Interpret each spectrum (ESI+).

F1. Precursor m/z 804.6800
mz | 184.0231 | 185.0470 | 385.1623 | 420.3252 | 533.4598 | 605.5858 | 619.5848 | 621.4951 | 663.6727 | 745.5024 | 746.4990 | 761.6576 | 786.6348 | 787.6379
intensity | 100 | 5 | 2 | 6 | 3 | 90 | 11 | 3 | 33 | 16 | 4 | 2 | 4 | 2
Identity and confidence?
Tentative composition C46H95NO7P+. This scan alone may not settle the call. Elutes at 61.5 min.

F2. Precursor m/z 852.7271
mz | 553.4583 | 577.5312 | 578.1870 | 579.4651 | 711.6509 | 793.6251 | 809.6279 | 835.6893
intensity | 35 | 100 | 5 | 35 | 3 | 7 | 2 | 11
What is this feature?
Tentative composition C51H98NO8+. This scan alone may not settle the call. Elutes at 61.6 min.

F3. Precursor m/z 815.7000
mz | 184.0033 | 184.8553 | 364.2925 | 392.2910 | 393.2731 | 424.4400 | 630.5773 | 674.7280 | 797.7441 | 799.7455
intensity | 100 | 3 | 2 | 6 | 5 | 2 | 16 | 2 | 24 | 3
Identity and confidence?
Tentative composition C47H96N2O6P+. This scan alone may not settle the call. Elutes at 61.7 min.

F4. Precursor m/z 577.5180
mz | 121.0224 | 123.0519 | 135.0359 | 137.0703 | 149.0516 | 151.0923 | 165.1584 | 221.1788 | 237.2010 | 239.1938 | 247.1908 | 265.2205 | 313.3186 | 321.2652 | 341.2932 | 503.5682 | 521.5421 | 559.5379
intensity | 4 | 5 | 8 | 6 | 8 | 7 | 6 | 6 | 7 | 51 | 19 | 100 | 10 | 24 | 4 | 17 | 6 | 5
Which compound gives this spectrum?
Tentative composition C37H69O4+. This scan alone may not settle the call. Elutes at 61.7 min.

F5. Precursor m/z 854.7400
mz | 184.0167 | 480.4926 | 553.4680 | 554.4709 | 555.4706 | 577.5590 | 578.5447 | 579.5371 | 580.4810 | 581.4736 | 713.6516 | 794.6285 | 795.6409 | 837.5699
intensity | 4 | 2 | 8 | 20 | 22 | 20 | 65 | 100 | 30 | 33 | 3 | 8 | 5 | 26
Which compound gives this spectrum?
Composition C51H100NO8+; not identified further. Class: Glycerolipids. This scan alone may not settle the call. (p = 0.93). Elutes at 61.8 min.
Fragment ions: m/z 579.5371 C37H71O4+ | m/z 580.4810 C31H66NO8+ | m/z 581.4736 C35H65O6+

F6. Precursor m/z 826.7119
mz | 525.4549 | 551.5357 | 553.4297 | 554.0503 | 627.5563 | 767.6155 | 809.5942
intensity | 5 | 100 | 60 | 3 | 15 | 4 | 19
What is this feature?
Composition C49H96NO8+; not identified further. Class: Glycerolipids. This scan alone may not settle the call. (p = 0.95). Elutes at 61.8 min.
Fragment ions: m/z 551.5357 C36H71O3+ | m/z 553.4297 C32H59NO6+• | m/z 627.5563 C38H75O6+

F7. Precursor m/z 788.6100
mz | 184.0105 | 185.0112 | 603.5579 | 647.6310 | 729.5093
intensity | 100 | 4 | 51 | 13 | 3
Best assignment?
Tentative composition C44H87NO8P+. This scan alone may not settle the call. Elutes at 61.9 min.

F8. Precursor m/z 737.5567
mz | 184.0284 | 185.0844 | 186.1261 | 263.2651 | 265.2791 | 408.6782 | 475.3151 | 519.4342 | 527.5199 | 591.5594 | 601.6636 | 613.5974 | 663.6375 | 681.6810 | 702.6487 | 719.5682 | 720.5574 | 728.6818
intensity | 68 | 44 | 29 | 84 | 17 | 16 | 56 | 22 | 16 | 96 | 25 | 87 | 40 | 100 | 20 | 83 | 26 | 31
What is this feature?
Tentative composition C42H78N2O6P+. This scan alone may not settle the call. Elutes at 62.0 min.

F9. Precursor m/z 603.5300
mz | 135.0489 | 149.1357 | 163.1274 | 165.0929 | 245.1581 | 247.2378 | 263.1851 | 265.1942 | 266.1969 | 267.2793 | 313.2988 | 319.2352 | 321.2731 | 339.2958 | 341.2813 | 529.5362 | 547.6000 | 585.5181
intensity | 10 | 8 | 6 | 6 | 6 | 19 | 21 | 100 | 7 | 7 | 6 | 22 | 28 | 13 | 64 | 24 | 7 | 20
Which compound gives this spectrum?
Candidate ion formulas, none certain: C34H71N2O6+, score 0.73. The first would be C34H70N2O6 as [M+H]+. If C34H71N2O6+: fragment formulas: 585.5181 C34H69N2O5+, 321.2731 C16H37N2O4+, 267.2793 C17H35N2+, 265.1942 C20H25+, 263.1851 C13H27O5+, 247.2378 C13H31N2O2+. Losses from the precursor: H2O to 585.5181. Elutes at 62.2 min.

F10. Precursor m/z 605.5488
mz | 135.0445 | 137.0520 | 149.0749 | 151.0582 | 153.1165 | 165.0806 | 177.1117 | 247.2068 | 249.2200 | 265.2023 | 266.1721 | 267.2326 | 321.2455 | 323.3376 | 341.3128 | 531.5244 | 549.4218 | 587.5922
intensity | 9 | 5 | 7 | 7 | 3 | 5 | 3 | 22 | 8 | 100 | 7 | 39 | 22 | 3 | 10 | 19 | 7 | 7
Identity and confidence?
Tentative composition C39H73O4+. Elutes at 62.2 min.

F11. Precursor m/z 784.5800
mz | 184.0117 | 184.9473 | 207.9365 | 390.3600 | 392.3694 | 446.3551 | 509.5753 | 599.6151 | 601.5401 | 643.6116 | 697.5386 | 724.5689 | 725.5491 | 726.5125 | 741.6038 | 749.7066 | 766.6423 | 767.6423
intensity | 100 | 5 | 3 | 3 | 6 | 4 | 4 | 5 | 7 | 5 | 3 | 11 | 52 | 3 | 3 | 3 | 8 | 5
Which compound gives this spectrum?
Tentative composition C44H83NO8P+. This scan alone may not settle the call. (p = 0.75). Elutes at 62.5 min.
Fragment ions: m/z 184.9473 C2H2O8P+ | m/z 599.6151 C42H79O+ | m/z 725.5491 C42H78O7P+ (C2H5NO lost)

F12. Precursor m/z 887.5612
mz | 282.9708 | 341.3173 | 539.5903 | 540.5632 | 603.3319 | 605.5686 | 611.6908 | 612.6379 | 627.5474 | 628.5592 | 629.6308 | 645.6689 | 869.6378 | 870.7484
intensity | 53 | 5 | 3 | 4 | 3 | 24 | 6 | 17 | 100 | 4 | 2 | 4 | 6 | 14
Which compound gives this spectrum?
Likely formula C45H85O13P ([M+Na]+, ion C45H85NaO13P+). Class: Glycerophospholipids. This scan alone may not settle the call. (p = 0.87). Elutes at 62.5 min.
Fragment ions: m/z 605.5686 C43H73O+

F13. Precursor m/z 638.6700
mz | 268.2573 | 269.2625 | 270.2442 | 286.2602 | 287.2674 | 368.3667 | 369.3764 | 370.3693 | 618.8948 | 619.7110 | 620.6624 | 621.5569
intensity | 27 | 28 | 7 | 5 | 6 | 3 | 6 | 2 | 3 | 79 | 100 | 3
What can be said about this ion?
Composition C42H86NO2+; not identified further. The selected precursor is its M+2 isotope peak. Elutes at 62.7 min.

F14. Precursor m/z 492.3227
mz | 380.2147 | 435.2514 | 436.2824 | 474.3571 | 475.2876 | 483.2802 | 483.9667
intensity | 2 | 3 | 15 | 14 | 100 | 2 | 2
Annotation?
Tentative composition C28H47NO4P+. This ion alone may not settle the call. Elutes at 62.7 min.

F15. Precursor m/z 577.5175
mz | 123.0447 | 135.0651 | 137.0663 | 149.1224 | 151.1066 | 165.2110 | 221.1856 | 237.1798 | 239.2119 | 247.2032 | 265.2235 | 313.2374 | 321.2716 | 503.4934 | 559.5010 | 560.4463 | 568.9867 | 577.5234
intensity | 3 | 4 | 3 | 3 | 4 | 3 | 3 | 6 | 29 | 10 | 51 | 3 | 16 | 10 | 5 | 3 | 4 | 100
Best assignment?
By mass alone: 151.1066 C5H15N2O3+, 123.0447 C7H7O2+. Elutes at 62.8 min.

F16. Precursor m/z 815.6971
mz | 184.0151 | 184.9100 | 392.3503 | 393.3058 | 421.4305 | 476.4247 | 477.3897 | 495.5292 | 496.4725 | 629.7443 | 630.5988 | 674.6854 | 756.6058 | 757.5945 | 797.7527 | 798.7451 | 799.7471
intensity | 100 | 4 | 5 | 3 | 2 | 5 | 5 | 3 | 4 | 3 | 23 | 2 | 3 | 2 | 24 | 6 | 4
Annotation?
Likely the lipid SM 42:1;O2 (C47H96N2O6P, [M]+). (p = 0.79). Elutes at 63.0 min.
Fragment ions: m/z 184.0151 C7H7NO3P+ | m/z 392.3503 C25H46NO2+ | m/z 476.4247 C27H59NO3P+ | m/z 496.4725 C31H62NO3+

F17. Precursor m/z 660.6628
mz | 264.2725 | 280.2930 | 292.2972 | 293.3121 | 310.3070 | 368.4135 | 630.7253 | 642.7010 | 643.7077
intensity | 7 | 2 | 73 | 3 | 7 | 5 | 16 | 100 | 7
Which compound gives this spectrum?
Tentative composition C44H86NO2+. Much of the strong signal is not assigned to this ion. Elutes at 63.0 min.

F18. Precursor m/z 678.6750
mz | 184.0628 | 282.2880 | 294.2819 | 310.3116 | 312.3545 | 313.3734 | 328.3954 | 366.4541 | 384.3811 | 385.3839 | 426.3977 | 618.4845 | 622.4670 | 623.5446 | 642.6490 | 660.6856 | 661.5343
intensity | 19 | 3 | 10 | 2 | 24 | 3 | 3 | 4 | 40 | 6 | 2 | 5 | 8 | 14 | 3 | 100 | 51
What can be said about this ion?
Tentative composition C44H88NO3+. This scan alone may not settle the call. Elutes at 63.1 min.

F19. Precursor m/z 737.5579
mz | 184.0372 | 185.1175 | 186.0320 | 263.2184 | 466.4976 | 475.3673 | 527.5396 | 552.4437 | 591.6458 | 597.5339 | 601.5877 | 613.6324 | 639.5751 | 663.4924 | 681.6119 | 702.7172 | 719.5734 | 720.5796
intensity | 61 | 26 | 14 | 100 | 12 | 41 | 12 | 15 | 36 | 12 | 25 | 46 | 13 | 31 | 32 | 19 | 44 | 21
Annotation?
Tentative composition C42H78N2O6P+. This scan alone may not settle the call. Elutes at 63.2 min.

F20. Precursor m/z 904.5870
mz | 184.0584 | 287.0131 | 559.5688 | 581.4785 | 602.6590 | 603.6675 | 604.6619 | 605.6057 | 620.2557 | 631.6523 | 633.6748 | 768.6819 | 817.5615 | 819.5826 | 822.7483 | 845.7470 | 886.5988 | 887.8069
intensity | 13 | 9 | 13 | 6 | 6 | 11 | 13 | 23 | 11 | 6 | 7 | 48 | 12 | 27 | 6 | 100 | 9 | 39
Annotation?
Tentative composition C47H87NO13P+. Much of the strong signal is not assigned to this ion. Elutes at 63.2 min.

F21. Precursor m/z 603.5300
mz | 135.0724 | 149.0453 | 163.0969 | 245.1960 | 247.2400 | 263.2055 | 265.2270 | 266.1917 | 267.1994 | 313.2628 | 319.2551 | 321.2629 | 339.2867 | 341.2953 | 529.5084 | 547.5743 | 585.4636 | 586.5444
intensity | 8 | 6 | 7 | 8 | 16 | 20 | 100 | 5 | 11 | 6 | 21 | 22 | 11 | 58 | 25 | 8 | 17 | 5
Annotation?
Tentative composition C39H71O4+. This scan alone may not settle the call. Much of the strong signal is not assigned to this ion. Elutes at 63.3 min.

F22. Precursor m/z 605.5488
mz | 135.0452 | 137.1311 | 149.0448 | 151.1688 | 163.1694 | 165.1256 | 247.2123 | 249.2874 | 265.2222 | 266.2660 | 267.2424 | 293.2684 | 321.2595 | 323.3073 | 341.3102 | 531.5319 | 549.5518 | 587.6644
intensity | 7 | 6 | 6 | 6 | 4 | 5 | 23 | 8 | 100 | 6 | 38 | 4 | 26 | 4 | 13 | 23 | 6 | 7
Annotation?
Composition C39H73O4+; not identified further. This scan alone may not settle the call. Elutes at 63.4 min.

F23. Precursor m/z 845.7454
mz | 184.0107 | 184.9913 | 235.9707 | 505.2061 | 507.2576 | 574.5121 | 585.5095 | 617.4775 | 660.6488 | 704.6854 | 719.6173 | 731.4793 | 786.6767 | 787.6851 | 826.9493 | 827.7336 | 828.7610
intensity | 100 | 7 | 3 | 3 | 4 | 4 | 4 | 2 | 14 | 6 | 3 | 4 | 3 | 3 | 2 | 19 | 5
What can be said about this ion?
Tentative composition C49H102N2O6P+. This scan alone may not settle the call. Elutes at 63.4 min.

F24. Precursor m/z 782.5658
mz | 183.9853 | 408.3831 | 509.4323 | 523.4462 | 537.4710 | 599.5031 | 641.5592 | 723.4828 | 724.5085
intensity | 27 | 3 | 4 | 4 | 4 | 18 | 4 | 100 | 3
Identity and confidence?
Tentative composition C42H82NNaO8P+. This scan alone may not settle the call. Elutes at 63.5 min.

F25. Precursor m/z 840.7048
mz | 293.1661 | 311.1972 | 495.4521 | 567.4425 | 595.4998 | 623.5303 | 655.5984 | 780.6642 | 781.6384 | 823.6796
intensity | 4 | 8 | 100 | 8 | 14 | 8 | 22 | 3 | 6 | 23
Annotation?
Likely formula C53H90O6 ([M+NH4]+, ion C53H94NO6+). (p = 0.84). Elutes at 63.6 min.
Fragment ions: m/z 495.4521 C35H59O+ | m/z 567.4425 C37H59O4+ | m/z 655.5984 C44H79O3+ | m/z 781.6384 C50H85O6+ (C3H9N lost) | m/z 823.6796 C53H91O6+ (NH3 lost)

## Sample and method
Species: Homo sapiens
MS platform: LTQ Orbitrap Velos
Preparation in this study: Lipids extracted from infected cells; LC-MS on LTQ Orbitrap Velos in positive ionization mode.
Dose: MOI 5
Method: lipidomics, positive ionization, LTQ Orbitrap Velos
Strain: 2B4
Time: 12 h post-infection
Treatment: icSARS-CoV infection
Material: cells
Dataset: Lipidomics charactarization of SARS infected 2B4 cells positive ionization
